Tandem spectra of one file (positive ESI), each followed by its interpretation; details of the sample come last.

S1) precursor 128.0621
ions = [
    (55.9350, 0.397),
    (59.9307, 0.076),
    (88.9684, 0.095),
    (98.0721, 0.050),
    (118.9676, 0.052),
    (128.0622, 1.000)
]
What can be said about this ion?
Reads as inorganic or metal-containing ion. Retention time: 298 s.

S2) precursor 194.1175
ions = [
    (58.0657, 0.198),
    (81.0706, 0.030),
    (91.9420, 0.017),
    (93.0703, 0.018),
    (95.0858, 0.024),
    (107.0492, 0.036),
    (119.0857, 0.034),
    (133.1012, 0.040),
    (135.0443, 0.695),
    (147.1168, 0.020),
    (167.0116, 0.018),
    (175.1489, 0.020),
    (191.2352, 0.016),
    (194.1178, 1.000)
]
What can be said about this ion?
Neutral losses: C3H9N to 135.0443. Fragment formulas: 135.0443 C8H7O2+, 133.1012 C10H13+, 58.0657 C3H8N+. Tentatively (4-carboxyphenyl)methyl-trimethylazanium, C[N+](C)(C)Cc1ccc(C(=O)O)cc1 (C11H16NO2, [M]+). Retention time: 302 s.
Ranked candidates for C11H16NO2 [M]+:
- (4-carboxyphenyl)methyl-trimethylazanium, C[N+](C)(C)Cc1ccc(C(=O)O)cc1, p=56%
- (3-carboxyphenyl)methyl-trimethylazanium, C[N+](C)(C)Cc1cccc(C(=O)O)c1, p=6%
- other, p=38%

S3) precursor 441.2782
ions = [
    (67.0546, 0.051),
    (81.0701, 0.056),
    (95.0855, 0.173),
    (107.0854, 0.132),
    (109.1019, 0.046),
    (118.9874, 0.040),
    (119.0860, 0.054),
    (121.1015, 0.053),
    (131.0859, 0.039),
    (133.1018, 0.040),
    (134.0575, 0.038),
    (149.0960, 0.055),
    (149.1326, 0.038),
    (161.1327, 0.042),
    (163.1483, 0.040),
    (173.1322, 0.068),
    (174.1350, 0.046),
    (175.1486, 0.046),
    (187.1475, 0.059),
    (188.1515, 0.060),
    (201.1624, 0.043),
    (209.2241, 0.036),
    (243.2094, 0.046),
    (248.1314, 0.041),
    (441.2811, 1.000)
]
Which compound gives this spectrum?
Small ions: 173.1322 C13H17+, 149.0960 C10H13O+, 121.1015 C9H13+, 119.0860 C9H11+, 107.0854 C8H11+, 95.0855 C7H11+, 81.0701 C6H9+, 67.0546 C5H7+. Tentative formulas, best first: C23H41N2O4S+ (score 0.33, explains 73%). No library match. Retention time: 295 s.

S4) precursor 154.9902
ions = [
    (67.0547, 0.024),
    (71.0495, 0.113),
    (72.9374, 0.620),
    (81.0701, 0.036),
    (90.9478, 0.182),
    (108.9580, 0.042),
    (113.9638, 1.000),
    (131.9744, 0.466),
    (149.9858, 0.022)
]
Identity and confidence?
Reads as inorganic or metal-containing ion. Retention time: 297 s.

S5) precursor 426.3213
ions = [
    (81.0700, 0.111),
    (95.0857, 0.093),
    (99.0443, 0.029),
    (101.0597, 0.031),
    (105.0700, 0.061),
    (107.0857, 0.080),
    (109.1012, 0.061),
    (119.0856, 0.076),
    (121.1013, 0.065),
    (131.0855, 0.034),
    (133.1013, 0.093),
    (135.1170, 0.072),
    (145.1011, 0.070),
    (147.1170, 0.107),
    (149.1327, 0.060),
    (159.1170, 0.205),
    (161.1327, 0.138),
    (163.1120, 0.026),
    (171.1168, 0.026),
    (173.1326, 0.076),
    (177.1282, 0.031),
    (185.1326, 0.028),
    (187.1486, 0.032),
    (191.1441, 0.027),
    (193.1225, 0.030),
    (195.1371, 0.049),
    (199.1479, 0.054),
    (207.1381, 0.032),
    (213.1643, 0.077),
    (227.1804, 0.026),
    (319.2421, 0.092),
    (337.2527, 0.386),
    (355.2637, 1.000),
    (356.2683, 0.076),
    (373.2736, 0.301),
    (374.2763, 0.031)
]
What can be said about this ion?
Fragments: 373.2736 C24H37O3+, 355.2637 C24H35O2+, 337.2527 C24H33O+, 161.1327 C12H17+, 159.1170 C12H15+, 81.0700 C6H9+. [M+NH4]+ of C24H40O5, probably Muricholic acid, CC(CCC(=O)O)C1CCC2C3C(O)C(O)C4CC(O)CCC4(C)C3CCC12C. Likely class: Steroids and steroid derivatives. Retention time: 270 s.
Ranked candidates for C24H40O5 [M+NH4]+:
- Muricholic acid, CC(CCC(=O)O)C1CCC2C3C(O)C(O)C4CC(O)CCC4(C)C3CCC12C, p=73%
- CC(CCC(=O)O)C1CCC2C3C(O)CC4CC(O)CCC4(C)C3C(O)CC12C, p=5%
- other, p=22%

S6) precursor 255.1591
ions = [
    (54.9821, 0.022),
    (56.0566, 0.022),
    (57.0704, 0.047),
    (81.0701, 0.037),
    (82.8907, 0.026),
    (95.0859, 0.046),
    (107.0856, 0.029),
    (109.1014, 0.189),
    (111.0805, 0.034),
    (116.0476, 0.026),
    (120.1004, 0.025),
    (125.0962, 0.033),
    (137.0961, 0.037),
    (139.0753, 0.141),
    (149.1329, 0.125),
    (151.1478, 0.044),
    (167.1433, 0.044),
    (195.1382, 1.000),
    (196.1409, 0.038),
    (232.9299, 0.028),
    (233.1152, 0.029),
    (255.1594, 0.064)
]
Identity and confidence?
Neutral losses: C2H4O2 to 195.1382, C6H10O4 to 109.1014. Fragment formulas: 195.1382 C12H19O2+, 139.0753 C8H11O2+, 109.1014 C8H13+. C14H23O4+; most likely C14H22O4 as [M+H]+. No structure assigned. Retention time: 288 s.

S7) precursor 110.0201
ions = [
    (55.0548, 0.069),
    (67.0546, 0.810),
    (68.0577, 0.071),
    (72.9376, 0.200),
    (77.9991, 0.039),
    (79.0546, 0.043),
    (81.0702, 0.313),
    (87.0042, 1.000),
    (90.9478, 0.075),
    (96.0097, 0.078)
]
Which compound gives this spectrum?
Likely magnesium adduct ion: MgC2H4N3O+. This scan alone may not settle the call. Retention time: 286 s.

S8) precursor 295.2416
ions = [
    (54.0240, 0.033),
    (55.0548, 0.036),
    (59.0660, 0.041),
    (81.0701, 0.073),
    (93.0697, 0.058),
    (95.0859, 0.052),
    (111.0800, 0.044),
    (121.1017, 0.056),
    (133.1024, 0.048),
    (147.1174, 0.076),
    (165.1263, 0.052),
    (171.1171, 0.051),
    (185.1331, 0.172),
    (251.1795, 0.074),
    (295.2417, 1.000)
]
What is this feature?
Tentative composition C22H31+. This scan alone may not settle the call. Retention time: 271 s.

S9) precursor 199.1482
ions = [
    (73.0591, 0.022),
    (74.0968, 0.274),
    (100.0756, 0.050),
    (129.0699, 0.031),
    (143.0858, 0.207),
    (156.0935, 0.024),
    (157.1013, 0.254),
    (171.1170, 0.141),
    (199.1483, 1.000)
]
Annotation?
Neutral losses: C2H4 to 171.1170, C3H6 to 157.1013, C4H8 to 143.0858. Ion formula C15H19+; adduct and structure open. May be an in-source fragment. Retention time: 296 s.

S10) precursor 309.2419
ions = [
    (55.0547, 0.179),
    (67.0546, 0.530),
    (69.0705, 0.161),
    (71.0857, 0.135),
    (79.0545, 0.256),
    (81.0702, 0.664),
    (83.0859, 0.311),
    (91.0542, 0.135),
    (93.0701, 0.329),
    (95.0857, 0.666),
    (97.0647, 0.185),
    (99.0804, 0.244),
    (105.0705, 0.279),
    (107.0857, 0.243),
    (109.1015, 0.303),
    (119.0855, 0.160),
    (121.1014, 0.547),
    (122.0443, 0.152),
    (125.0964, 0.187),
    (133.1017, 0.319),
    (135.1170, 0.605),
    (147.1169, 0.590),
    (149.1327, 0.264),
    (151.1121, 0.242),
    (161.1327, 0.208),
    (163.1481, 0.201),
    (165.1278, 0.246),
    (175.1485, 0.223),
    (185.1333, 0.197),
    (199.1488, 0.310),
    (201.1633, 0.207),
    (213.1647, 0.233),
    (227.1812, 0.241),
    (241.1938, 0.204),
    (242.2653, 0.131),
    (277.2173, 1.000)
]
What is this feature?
Fragments: 277.2173 C18H29O2+, 147.1169 C11H15+, 135.1170 C10H15+, 121.1014 C9H13+, 95.0857 C7H11+, 81.0702 C6H9+. Tentatively the lipid FA 18:3;O methyl ester (C19H32O3, [M+H]+). Retention time: 307 s.

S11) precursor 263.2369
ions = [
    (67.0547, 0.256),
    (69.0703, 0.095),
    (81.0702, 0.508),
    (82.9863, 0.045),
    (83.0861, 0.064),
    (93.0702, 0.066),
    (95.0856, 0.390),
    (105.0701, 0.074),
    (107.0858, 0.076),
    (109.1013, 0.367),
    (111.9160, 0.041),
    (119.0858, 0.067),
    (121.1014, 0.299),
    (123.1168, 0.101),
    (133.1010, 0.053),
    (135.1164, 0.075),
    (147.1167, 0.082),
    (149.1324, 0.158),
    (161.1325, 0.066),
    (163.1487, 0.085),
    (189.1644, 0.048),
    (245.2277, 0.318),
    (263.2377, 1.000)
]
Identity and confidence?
Neutral losses: H2O to 245.2277. Main product ions: 245.2277 C18H29+, 109.1013 C8H13+, 95.0856 C7H11+, 81.0702 C6H9+. Ion formula C18H31O+; adduct and structure open. Retention time: 310 s.

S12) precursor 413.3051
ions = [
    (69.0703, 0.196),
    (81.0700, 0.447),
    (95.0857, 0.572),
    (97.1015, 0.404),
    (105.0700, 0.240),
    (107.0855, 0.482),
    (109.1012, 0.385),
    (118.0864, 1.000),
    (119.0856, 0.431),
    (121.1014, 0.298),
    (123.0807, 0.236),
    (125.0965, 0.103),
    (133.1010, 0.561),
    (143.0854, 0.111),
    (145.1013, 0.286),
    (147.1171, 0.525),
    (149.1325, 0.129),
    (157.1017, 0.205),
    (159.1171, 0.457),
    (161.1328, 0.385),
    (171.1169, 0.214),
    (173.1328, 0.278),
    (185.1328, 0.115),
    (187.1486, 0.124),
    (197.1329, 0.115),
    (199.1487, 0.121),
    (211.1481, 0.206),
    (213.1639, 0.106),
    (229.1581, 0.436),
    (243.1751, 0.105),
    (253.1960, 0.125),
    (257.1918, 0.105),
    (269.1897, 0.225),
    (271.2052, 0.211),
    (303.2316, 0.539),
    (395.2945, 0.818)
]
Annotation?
Neutral losses: H2O to 395.2945. Peaks explained: 395.2945 C27H39O2+, 303.2316 C20H31O2+, 147.1171 C11H15+, 133.1010 C10H13+, 107.0855 C8H11+, 95.0857 C7H11+. Ion formula C27H41O3+; adduct and structure open. Likely class: Steroids and steroid derivatives. Retention time: 289 s.
Ranked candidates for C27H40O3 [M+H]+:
- Calcipotriol, C=C1C(=CC=C2CCCC3(C)C2CCC3C(C)C=CC(O)C2CC2)CC(O)CC1O, p=10%
- other, p=90%

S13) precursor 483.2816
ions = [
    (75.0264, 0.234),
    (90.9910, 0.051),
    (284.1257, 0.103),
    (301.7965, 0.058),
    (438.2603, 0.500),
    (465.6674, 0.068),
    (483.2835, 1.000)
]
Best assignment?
Neutral losses: CH3NO to 438.2603. Tentative composition C26H40N2NaO5+. This ion alone may not settle the call. Retention time: 281 s.

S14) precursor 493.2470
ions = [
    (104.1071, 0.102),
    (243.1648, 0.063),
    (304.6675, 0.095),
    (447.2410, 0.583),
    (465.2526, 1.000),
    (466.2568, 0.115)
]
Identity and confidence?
Neutral losses: CO to 465.2526, CH2O2 to 447.2410. Small ions: 104.1071 C5H14NO+. No formula scored well. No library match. Retention time: 280 s.

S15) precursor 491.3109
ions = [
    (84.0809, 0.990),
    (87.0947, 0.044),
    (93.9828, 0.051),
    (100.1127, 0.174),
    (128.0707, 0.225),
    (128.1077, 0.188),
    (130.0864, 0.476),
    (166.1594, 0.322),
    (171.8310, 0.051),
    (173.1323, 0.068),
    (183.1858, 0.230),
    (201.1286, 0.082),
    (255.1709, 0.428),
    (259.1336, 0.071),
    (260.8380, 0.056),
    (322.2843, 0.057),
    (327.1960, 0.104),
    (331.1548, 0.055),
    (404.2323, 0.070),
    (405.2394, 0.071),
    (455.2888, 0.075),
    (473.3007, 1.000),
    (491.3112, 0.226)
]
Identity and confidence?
Neutral losses: H2O to 473.3007. Tentative composition C27H43N2O6+. This scan alone may not settle the call. Retention time: 278 s.

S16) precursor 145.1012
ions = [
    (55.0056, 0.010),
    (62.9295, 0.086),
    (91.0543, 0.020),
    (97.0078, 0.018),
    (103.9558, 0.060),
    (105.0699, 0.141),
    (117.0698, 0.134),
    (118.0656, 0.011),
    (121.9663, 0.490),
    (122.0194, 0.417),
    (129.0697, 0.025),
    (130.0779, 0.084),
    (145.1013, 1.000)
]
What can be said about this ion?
Neutral losses: C2H4 to 117.0698. Ion formula C11H13+; adduct and structure open. This scan alone may not settle the call. Retention time: 293 s.

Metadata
Species: Mus musculus
Mass spectrometer: Q Exactive
Time: day 62
Strain: C57BL/6N
Method: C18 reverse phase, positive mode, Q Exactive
Material: feces
Treatment: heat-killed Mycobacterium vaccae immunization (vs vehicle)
Social defeat: SHC
Latitude and longitude as deposited: 40.10 N, 107.25 W
Setting: normal light:dark cycle
Project: ONR Primary - Stool
